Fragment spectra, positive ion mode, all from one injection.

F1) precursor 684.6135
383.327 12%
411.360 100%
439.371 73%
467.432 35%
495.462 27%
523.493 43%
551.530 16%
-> Ion formula probably C41H82NO6+. Retention 1524 s.

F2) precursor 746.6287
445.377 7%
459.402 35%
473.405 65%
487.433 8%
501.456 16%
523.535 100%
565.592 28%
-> Ion formula probably C46H84NO6+. Retention 1526 s.
Fragment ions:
- m/z 459.402 C27H55O5+
- m/z 501.456 C33H59NO2+•
- m/z 565.592 C38H77O2+

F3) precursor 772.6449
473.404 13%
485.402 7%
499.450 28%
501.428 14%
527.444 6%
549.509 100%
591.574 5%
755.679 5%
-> The ion is C48H86NO6+. This scan alone may not settle the call. Retention 1527 s.
Fragment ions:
- m/z 499.450 C34H59O2+
- m/z 501.428 C33H57O3+
- m/z 527.444 C35H59O3+

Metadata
Organism or sample type: Homo sapiens
Instrument: LTQ Velos ETD
Clinical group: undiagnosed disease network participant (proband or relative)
Material: blood plasma
Method: LC-MS/MS lipidomics, positive mode
Data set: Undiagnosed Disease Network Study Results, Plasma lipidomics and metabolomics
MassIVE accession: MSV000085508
